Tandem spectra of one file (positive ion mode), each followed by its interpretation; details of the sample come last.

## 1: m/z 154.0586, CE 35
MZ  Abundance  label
41.0385  181  C3H5+ (CH4N3NaO2 lost)
43.0176  181  C2H3O+ (C2H6N3NaO lost)
55.0539  59
55.9342  83
58.0649  85  C3H8N+ (CHN2NaO2 lost)
67.0540  95
69.0332  295
70.0730  50
72.9370  60
80.9446  58
97.0645  52
98.0677  105
98.0962  74
108.1255  319
126.0909  298
130.9818  73
136.0477  999  C4H7N3NaO+ (H2O lost)
Result: Tentatively Creatine, CN(CC(=O)O)C(=N)N (C4H9N3O2, [M+Na]+). A better scan would help confirm this. Confidence 0.67. Elutes at 1.1 min.
Candidates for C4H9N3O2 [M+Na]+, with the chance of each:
Creatine, CN(CC(=O)O)C(=N)N 67%
something else 33%

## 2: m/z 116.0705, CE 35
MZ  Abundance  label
70.0648  999  C4H8N+ pyrrolinium (proline/pyrrolidine immonium)
116.0702  59  C5H10NO2+ (precursor)
Result: Proline, O=C(O)C1CCCN1; C5H9NO2, [M+H]+. No standard was run. Likely class: Carboxylic acids and derivatives. A better scan would help confirm this. Confidence 0.90. Elutes at 1.1 min.
Candidates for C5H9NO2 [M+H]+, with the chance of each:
Proline, O=C(O)C1CCCN1 90%
something else 10%

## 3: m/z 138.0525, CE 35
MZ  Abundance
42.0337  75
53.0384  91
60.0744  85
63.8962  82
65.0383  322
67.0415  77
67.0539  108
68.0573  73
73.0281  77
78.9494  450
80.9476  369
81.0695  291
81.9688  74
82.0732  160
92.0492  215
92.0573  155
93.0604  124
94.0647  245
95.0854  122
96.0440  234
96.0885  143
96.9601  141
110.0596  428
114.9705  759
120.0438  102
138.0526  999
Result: Ion formula C5H9NNaO2+; adduct and structure open. Another ion of the same compound would help confirm this. Much of the strong signal is not assigned to this ion. Elutes at 1.2 min.

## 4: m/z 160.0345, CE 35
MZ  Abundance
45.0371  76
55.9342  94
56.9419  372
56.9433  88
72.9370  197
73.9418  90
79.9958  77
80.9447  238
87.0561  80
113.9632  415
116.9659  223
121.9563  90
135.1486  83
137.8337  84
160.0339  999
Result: Likely inorganic or metal-containing ion. Confidence 0.65. Elutes at 1.2 min.

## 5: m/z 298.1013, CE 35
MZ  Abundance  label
48.0300  64
68.0784  66
73.0465  417
74.0463  75
85.0392  128  C3H5N2O+
91.0570  184
92.0567  66
114.0226  63
120.0021  67
122.0269  79
123.0525  137  C4H8N2NaO+ (C6H9NO5 lost)
124.0364  94  C4H7NNaO2+ (C6H10N2O4 lost)
130.0495  249  C5H8NO3+ (C5H9N2NaO3 lost)
131.0447  104  C4H7N2O3+ (C6H10NNaO3 lost)
151.0473  981  C5H8N2NaO2+ (C5H9NO4 lost)
152.0314  773  C5H7NNaO3+ (C5H10N2O3 lost)
160.0343  93  C4H6N3O4+ (C6H11NaO2 lost)
161.0373  102
169.0577  999  C5H10N2NaO3+ (C5H7NO3 lost)
177.0325  137
263.0625  96
267.9987  79
281.0748  71
282.0510  98
298.1004  252  C10H17N3NaO6+ (precursor)
Result: Tentatively gamma-Glutamylglutamine, NC(=O)CCC(NC(=O)CCC(N)C(=O)O)C(=O)O or a related isomer (C10H17N3O6, [M+Na]+). Likely class: Carboxylic acids and derivatives. Confidence 0.62. Elutes at 1.2 min.
Candidates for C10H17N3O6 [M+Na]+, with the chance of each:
gamma-Glutamylglutamine, NC(=O)CCC(NC(=O)CCC(N)C(=O)O)C(=O)O 39%
something else 61%

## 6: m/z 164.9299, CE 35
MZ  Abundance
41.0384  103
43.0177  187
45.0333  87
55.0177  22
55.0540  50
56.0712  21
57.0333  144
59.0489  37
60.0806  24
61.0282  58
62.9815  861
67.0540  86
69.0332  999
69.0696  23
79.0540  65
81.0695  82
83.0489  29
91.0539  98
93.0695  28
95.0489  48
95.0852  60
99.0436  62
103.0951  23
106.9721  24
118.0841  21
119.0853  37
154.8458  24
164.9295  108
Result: No confident match or formula. Elutes at 1.2 min.

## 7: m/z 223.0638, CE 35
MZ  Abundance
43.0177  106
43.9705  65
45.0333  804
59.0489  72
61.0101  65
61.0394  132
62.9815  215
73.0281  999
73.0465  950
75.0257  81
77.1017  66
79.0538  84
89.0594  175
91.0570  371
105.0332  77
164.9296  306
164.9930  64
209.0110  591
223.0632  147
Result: Likely metal adduct ion. A better scan would help confirm this. Confidence 0.90. Elutes at 1.2 min.

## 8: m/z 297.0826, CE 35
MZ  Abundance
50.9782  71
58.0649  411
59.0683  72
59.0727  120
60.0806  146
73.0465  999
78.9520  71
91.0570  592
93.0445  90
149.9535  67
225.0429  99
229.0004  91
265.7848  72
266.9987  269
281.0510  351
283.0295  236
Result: Likely siloxane background ion. A better scan would help confirm this. Confidence 0.93. Elutes at 1.2 min.

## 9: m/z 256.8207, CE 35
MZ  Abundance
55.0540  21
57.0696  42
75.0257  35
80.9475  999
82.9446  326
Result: Likely inorganic or metal-containing ion. Confidence 0.80. Elutes at 1.2 min.

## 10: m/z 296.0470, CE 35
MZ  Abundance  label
54.0336  42  C3H4N+
58.0649  999  C3H8N+
59.0727  346
60.0805  461  C3H10N+
66.0335  158  C4H4N+
81.0444  34
82.0284  38
86.0054  66  C3H4NS+
93.0443  245  C5H5N2+
94.0522  26
109.0392  289  C5H5N2O+ (C5H10KNO2S lost)
111.0553  43  C5H7N2O+ (C5H8KNO2S lost)
113.1070  34
136.0865  32
152.1178  354  C8H14N3+ (C2HKO3S lost)
153.1255  51
157.0964  44  C7H13N2O2+ (C3H2KNOS lost)
168.1125  121  C8H14N3O+ (C2HKO2S lost)
172.0901  38
175.0164  71  C5H7N2O3S+ (C5H8KN lost)
176.0290  23
180.1239  75
192.9828  215  C6H6KN2OS+ (C4H9NO2 lost)
208.9775  30
216.0795  39
252.0560  150  C9H15KN3OS+ (CO2 lost)
274.2793  24
296.0461  401  C10H15KN3O3S+ (precursor)
Result: C10H15KN3O3S+; most likely C10H15N3O3S as [M+K]+. No structure assigned. Another ion of the same compound would help confirm this. Confidence 0.74. Elutes at 1.2 min.

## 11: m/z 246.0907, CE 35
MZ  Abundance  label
59.0309  26
60.0805  521  C3H10N+ (C6H6N2O3S lost)
67.0414  999
71.9900  22
77.0415  24
98.0055  186  C4H4NS+ (C5H12N2O3 lost)
113.0162  24
113.1070  24
114.0658  87  C4H8N3O+ (C5H8O2S lost)
125.0164  737  C5H5N2S+ (C4H11NO3 lost)
126.0242  59
143.0270  631  C5H7N2OS+ (C4H9NO2 lost)
165.9904  23
184.0903  21
202.1003  235  C8H16N3OS+ (CO2 lost)
246.0902  57  C9H16N3O3S+ (precursor)
Result: Tentatively C[N+](C)(C)C(Cc1cnc(SO)[nH]1)C(=O)O or a related isomer (C9H16N3O3S, [M]+). Likely class: Carboxylic acids and derivatives. Confidence 0.51. Elutes at 1.2 min.
Candidates, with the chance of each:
C[N+](C)(C)C(C(=O)[O-])C(O)c1c[nH]c(=S)[nH]1 as [M+H]+ 27%
C[N+](C)(C)C(Cc1cnc(SO)[nH]1)C(=O)O as [M]+ 21%
something else 52%

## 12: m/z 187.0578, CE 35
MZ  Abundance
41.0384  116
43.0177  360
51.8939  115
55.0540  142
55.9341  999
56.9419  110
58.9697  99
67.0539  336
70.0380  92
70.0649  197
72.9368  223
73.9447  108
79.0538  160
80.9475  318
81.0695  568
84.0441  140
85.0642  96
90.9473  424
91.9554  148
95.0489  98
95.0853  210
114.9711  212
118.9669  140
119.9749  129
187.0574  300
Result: By mass alone: 85.0642 C5H9O+, 84.0441 C4H6NO+, 79.0538 C6H7+, 67.0539 C5H7+, 55.0540 C4H7+, 43.0177 C2H3O+, 41.0384 C3H5+. Elutes at 1.2 min.

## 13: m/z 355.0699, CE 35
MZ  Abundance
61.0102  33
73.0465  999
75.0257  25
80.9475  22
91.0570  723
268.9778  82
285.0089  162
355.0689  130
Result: Likely siloxane background ion. Confidence 0.95. Elutes at 1.2 min.

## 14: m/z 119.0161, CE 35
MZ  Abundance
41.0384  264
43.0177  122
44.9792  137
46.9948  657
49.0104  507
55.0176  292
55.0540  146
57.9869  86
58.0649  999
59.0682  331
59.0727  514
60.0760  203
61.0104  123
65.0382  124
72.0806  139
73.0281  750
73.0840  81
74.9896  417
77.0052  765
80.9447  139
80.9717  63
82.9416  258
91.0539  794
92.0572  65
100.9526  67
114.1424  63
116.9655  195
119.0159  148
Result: Losses from the precursor: C2H2O to 77.0052. By mass alone: 73.0281 C3H5O2+, 55.0540 C4H7+, 55.0176 C3H3O+, 43.0177 C2H3O+, 41.0384 C3H5+. Elutes at 1.2 min.

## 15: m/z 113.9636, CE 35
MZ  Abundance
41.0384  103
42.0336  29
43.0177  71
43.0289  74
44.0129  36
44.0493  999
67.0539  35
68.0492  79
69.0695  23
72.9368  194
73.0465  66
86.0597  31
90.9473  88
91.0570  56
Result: No confident match or formula. The spectrum may be mixed. Elutes at 1.3 min.

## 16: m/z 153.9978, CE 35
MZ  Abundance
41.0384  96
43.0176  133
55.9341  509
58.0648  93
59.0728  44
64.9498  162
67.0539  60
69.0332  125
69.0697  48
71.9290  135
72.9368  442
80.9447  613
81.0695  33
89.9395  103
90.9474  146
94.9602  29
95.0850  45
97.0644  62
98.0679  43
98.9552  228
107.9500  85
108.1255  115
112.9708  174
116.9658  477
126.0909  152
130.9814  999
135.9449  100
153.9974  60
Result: Likely inorganic or metal-containing ion. Confidence 0.80. Elutes at 1.3 min.

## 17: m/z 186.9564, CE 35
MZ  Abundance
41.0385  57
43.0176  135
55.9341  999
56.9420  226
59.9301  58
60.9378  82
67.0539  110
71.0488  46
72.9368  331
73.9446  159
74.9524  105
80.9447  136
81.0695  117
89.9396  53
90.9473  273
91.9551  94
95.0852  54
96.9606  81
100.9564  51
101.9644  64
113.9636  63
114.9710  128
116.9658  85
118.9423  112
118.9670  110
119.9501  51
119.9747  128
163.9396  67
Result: Likely inorganic or metal-containing ion. Confidence 0.80. Elutes at 1.3 min.

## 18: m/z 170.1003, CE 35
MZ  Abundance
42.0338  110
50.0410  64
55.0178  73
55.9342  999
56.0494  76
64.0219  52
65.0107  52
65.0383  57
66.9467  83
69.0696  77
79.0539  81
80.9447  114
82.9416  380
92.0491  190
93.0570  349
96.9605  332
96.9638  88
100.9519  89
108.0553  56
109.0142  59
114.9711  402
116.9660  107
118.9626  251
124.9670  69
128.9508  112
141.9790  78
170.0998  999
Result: Ion formula probably C8H13N2O2+. The selected precursor is its M+1 isotope peak. Elutes at 1.3 min.

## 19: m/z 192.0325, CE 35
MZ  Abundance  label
42.0337  456  C2H4N+ (C4H6O4S lost)
43.0177  38
56.0492  27
58.9947  999  C2H3S+ (C4H7NO4 lost)
73.0103  21
76.0212  31
86.9896  186  C3H3OS+ (C3H7NO3 lost)
88.0389  435  C3H6NO2+ (C3H4O2S lost)
100.0212  619  C4H6NS+ (C2H4O4 lost)
101.0052  39
105.0001  145  C3H5O2S+ (C3H5NO2 lost)
146.0266  390  C5H8NO2S+ (CH2O2 lost)
Result: Tentatively 2-methyl-1,3-thiazolidine-2,4-dicarboxylic acid, CC1(C(=O)O)NC(C(=O)O)CS1 (C6H9NO4S, [M+H]+). Likely class: Carboxylic acids and derivatives. Confidence 0.59. Elutes at 1.4 min.
Candidates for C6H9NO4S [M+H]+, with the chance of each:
2-methyl-1,3-thiazolidine-2,4-dicarboxylic acid, CC1(C(=O)O)NC(C(=O)O)CS1 59%
2-(carboxymethyl)-1,3-thiazolidine-4-carboxylic acid, O=C(O)CC1NC(C(=O)O)CS1 6%
thiomorpholine-3,5-dicarboxylic acid, O=C(O)C1CSCC(C(=O)O)N1 6%
thiomorpholine-2,5-dicarboxylic acid, O=C(O)C1CSC(C(=O)O)CN1 5%
2-methyl-1,3-thiazolidine-2,5-dicarboxylic acid, CC1(C(=O)O)NCC(C(=O)O)S1 4%
something else 20%

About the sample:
Organism or sample type: Homo sapiens
Acquired on: Thermo Orbitrap Fusion Lumos Tribrid
Time: day 28 after CAR T infusion
Treatment: CD19 CAR T cell therapy
Clinical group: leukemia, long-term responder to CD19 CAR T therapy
Method: reversed-phase positive
Material: bone marrow serum
This injection: sample source: Bone marrow serum
Project: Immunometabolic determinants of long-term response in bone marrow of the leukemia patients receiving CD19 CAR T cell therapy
